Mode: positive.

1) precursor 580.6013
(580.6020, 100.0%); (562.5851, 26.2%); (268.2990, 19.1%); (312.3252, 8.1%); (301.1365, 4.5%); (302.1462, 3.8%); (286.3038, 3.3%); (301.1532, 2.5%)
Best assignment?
Ion formula probably C38H78NO2+. A better scan would help confirm this. RT 512 s.

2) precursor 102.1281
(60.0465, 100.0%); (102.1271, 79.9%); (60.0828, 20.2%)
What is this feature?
Ion formula probably C6H16N+. RT 532 s.

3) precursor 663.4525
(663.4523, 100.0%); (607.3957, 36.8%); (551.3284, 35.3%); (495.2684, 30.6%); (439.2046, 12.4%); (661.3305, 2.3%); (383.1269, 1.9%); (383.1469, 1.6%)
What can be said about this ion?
Ion formula probably C42H64O4P+. This spectrum alone may not be enough to confirm it. RT 533 s.

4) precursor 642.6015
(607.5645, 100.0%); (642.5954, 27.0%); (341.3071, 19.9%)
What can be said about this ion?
Ion formula probably C39H80NO5+. RT 535 s.
Fragment ions: 341.3071 = C24H39N+•; 607.5645 = C39H75O4+ (H2O + NH3 lost); 642.5954 = C39H80NO5+ (precursor)

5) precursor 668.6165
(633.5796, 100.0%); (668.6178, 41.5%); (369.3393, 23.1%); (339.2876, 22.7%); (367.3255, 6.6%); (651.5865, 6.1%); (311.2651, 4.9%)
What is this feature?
Likely formula C41H78O5 ([M+NH4]+, ion C41H82NO5+). Likely class: Glycerolipids. A better scan would help confirm this. RT 537 s.
Fragment ions: 339.2876 = C21H39O3+; 633.5796 = C41H77O4+ (H2O + NH3 lost); 668.6178 = C41H82NO5+ (precursor)

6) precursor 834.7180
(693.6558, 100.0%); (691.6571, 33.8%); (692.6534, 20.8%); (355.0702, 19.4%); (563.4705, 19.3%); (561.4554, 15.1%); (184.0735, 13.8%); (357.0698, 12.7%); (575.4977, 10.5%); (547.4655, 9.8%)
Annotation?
Ion formula probably C51H96NO7+. RT 538 s.
Fragment ions: 184.0735 = C9H12O4+•; 691.6571 = C45H87O4+; 692.6534 = C44H86NO4+; 693.6558 = C48H85O2+

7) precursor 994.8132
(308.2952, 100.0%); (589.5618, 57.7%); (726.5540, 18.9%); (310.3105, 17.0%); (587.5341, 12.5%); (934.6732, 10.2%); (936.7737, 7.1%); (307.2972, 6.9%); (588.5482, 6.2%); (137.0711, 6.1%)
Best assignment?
Ion formula probably C59H113NO8P+. A better scan would help confirm this. RT 539 s.
Fragment ions: 308.2952 = C20H38NO+; 310.3105 = C20H40NO+; 588.5482 = C35H75NO3P+; 726.5540 = C42H79O7P+•; 936.7737 = C56H107NO7P+ (C3H6O lost)

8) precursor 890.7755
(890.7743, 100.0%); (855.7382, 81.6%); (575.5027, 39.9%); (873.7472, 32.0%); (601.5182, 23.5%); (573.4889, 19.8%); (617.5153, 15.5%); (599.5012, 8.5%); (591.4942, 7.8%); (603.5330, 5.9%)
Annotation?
Ion formula probably C55H104NO7+. RT 546 s.
Fragment ions: 573.4889 = C37H65O4+; 575.5027 = C37H67O4+; 591.4942 = C37H67O5+; 601.5182 = C39H69O4+; 603.5330 = C39H71O4+; 617.5153 = C39H69O5+; 855.7382 = C55H99O6+ (H2O + NH3 lost); 890.7743 = C55H104NO7+ (precursor)

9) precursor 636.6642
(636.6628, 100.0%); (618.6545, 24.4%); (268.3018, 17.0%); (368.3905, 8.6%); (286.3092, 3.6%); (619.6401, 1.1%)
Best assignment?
[M+H]+ of C42H85NO2; a weak lead is N-[(2S,3R)-3-hydroxyoctadecan-2-yl]tetracosanamide, CCCCCCCCCCCCCCCCCCCCCCCC(=O)NC(C)C(O)CCCCCCCCCCCCCCC or something close to it. RT 563 s.
Fragment ions: 286.3092 = C18H40NO+; 618.6545 = C42H84NO+ (H2O lost); 619.6401 = C42H83O2+ (NH3 lost); 636.6628 = C42H86NO2+ (precursor)
Possible structures for C42H85NO2 [M+H]+ (probability): 53% N-[(2S,3R)-3-hydroxyoctadecan-2-yl]tetracosanamide, CCCCCCCCCCCCCCCCCCCCCCCC(=O)NC(C)C(O)CCCCCCCCCCCCCCC; 5% N-(1-hydroxyoctadecan-2-yl)tetracosanamide, CCCCCCCCCCCCCCCCCCCCCCCC(=O)NC(CO)CCCCCCCCCCCCCCCC; 42% none of these

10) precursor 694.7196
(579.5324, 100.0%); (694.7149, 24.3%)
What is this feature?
Likely inorganic or metal-containing ion. RT 563 s.

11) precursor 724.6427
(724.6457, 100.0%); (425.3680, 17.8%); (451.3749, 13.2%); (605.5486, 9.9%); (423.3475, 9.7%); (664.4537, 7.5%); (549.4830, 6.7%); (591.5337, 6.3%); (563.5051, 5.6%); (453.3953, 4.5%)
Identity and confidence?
The ion is C44H86NO6+. Likely class: Glycerolipids. RT 563 s.
Fragment ions: 423.3475 = C26H47O4+; 451.3749 = C28H51O4+; 453.3953 = C28H53O4+; 563.5051 = C36H67O4+; 591.5337 = C38H71O4+; 605.5486 = C39H73O4+; 724.6457 = C44H86NO6+ (precursor)

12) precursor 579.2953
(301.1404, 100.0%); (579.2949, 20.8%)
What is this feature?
Ion formula probably C32H44NaO8+. A better scan would help confirm this. RT 566 s.
Fragment ions: 301.1404 = C16H22NaO4+; 579.2949 = C32H44NaO8+ (precursor)

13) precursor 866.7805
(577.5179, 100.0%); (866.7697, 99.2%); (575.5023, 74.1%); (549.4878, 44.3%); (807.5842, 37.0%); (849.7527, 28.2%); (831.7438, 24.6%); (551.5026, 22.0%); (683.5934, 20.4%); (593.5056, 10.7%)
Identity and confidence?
Ion formula probably C53H104NO7+. RT 566 s.
Fragment ions: 549.4878 = C35H65O4+; 551.5026 = C35H67O4+; 577.5179 = C37H69O4+; 831.7438 = C53H99O6+ (H2O + NH3 lost); 849.7527 = C53H101O7+ (NH3 lost); 866.7697 = C53H104NO7+ (precursor)

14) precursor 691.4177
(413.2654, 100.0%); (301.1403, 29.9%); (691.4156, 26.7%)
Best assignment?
Ion formula probably C40H60NaO8+. RT 573 s.
Fragment ions: 301.1403 = C16H22NaO4+; 413.2654 = C24H38NaO4+; 691.4156 = C40H60NaO8+ (precursor)

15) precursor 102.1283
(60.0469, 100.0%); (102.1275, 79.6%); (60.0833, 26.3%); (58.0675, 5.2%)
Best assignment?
Ion formula probably C6H16N+. Much of the strong signal is not assigned to this ion. RT 575 s.

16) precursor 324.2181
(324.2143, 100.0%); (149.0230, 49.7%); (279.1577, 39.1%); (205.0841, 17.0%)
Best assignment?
The ion is C18H30NO4+. A better scan would help confirm this. RT 576 s.
Fragment ions: 149.0230 = C8H5O3+; 279.1577 = C16H23O4+ (C2H7N lost); 324.2143 = C18H30NO4+ (precursor)

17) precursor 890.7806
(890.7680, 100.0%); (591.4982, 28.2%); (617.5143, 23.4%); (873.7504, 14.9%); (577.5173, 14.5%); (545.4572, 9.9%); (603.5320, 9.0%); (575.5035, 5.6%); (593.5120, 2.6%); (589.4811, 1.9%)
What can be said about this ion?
Ion formula probably C55H104NO7+. RT 577 s.
Fragment ions: 545.4572 = C35H61O4+; 575.5035 = C37H67O4+; 577.5173 = C37H69O4+; 589.4811 = C37H65O5+; 591.4982 = C37H67O5+; 593.5120 = C37H69O5+; 603.5320 = C39H71O4+; 617.5143 = C39H69O5+; 873.7504 = C55H101O7+ (NH3 lost)

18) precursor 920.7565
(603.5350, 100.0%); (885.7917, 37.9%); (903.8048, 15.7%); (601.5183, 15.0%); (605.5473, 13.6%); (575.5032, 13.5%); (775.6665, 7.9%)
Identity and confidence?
Ion formula probably C59H100NO6+. RT 582 s.

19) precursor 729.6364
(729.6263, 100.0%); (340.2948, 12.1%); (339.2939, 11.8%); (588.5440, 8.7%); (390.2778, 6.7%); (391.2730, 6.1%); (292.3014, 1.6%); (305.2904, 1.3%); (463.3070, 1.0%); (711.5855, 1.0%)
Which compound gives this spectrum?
The ion is C45H86NaO5+. This ion alone may not settle the call. RT 583 s.

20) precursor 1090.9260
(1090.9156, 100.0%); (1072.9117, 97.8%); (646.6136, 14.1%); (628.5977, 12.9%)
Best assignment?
[M+H]+ of C66H123NO10; a weak lead is CCCCCCC=CCCCCCCCCCC(=O)OC1C(OCC(NC(=O)C(O)CCCCCCCCCCCCCCC=CCCCCCCCC)C(O)C=CCCCCCCCCCCC)OC(CO)C(O)C1O or something close to it. Likely class: Sphingolipids. RT 587 s.
Fragment ions: 646.6136 = C42H80NO3+; 1072.9117 = C66H122NO9+ (H2O lost); 1090.9156 = C66H124NO10+ (precursor)
Possible structures for C66H123NO10 [M+H]+ (probability): 30% CCCCCCC=CCCCCCCCCCC(=O)OC1C(OCC(NC(=O)C(O)CCCCCCCCCCCCC=CCCCCCCCC)C(O)C=CCCCCCCCCCCCCC)OC(CO)C(O)C1O; 5% CCCCCCC=CCCCCCCCCCC(=O)OC1C(OCC(NC(=O)C(O)CCCCCCCCCCCCCCC=CCCCCCCCC)C(O)C=CCCCCCCCCCCC)OC(CO)C(O)C1O; 65% none of these

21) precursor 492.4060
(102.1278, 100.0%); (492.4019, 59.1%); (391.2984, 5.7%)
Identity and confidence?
Ion formula probably C30H54NO4+. A better scan would help confirm this. RT 588 s.

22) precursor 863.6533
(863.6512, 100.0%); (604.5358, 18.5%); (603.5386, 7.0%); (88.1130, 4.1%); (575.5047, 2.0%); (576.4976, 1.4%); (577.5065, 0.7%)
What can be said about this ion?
Ion formula probably C53H92KO6+. RT 589 s.
Fragment ions: 575.5047 = C37H67O4+; 604.5358 = C41H73K+•; 863.6512 = C53H92KO6+ (precursor)

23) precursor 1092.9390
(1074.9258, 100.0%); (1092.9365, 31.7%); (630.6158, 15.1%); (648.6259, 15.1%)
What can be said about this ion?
Likely formula C66H125NO10 ([M+H]+, ion C66H126NO10+). Likely class: Sphingolipids. RT 605 s.
Fragment ions: 630.6158 = C42H80NO2+; 648.6259 = C42H82NO3+; 1074.9258 = C66H124NO9+ (H2O lost); 1092.9365 = C66H126NO10+ (precursor)
Possible structures for C66H125NO10 [M+H]+ (probability): 15% CCCCCCC=CCCCCCCCCCC(=O)OC1C(OCC(NC(=O)C(O)CCCCCCCCCCCCCCCCCCCCCC)C(O)C=CCCCCCCCCCCCCC)OC(CO)C(O)C1O; 85% none of these

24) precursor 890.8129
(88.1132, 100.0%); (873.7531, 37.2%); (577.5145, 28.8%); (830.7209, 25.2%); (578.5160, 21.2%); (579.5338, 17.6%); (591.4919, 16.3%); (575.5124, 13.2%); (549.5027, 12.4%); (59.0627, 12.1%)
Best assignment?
The ion is C56H108NO6+. A better scan would help confirm this. RT 612 s.

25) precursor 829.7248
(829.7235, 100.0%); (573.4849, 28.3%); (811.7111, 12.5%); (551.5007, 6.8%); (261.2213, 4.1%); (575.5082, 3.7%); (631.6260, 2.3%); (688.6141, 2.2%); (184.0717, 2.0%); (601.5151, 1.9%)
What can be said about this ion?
Likely formula C53H96O6 ([M+H]+, ion C53H97O6+). Likely class: Glycerolipids. A better scan would help confirm this. RT 614 s.
Fragment ions: 261.2213 = C18H29O+; 551.5007 = C35H67O4+; 573.4849 = C37H65O4+; 601.5151 = C39H69O4+; 829.7235 = C53H97O6+ (precursor)

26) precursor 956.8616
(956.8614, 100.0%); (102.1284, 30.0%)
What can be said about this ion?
Ion formula probably C61H114NO6+. A better scan would help confirm this. RT 615 s.

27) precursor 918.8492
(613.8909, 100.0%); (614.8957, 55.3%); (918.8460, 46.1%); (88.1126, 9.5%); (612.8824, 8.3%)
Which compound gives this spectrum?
Ion formula probably C58H112NO6+. Much of the strong signal is not assigned to this ion. RT 625 s.

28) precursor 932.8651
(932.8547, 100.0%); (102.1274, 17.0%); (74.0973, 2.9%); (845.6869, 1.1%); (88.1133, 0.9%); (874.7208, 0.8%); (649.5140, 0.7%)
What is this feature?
Ion formula probably C59H114NO6+. A better scan would help confirm this. RT 625 s.

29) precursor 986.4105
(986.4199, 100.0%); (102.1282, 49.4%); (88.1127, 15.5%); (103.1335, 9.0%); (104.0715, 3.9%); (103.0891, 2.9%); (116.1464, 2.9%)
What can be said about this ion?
By mass alone: 102.1282 C6H16N+, 88.1127 C5H14N+. Formula: undetermined. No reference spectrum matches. RT 630 s.

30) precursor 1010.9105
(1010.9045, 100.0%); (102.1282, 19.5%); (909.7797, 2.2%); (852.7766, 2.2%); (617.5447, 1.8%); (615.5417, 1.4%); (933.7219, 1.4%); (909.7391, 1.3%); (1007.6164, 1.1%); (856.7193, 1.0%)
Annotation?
Ion formula probably C65H120NO6+. A better scan would help confirm this. RT 633 s.
Fragment ions: 852.7766 = C56H102NO4+; 1010.9045 = C65H120NO6+ (precursor)

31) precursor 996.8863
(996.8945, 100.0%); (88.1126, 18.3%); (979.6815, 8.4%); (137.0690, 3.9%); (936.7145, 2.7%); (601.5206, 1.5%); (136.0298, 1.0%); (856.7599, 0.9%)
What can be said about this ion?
Ion formula probably C64H116NO6+. What was isolated is the M+2 isotope of that ion. RT 635 s.

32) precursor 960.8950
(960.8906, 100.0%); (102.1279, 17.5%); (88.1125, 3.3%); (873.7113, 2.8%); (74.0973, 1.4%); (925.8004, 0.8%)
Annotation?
Ion formula probably C61H118NO6+. A better scan would help confirm this. RT 640 s.

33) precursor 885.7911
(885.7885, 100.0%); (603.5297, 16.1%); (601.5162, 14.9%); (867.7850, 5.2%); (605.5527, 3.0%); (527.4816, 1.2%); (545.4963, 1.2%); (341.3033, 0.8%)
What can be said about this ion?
Ion formula probably C57H105O6+. A better scan would help confirm this. RT 641 s.

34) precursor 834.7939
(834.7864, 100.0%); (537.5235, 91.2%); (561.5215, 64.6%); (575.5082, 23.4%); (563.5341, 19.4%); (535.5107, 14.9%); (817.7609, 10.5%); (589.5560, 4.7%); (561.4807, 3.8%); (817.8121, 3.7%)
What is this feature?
Ion formula probably C53H104NO5+. RT 647 s.
Fragment ions: 537.5235 = C35H69O3+; 561.5215 = C37H69O3+; 589.5560 = C39H73O3+; 817.7609 = C53H101O5+ (NH3 lost); 834.7864 = C53H104NO5+ (precursor)

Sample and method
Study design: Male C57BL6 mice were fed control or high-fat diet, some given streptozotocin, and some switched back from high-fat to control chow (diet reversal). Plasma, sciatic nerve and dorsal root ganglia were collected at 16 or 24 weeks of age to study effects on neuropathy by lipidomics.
Run type: pooled QC
Project: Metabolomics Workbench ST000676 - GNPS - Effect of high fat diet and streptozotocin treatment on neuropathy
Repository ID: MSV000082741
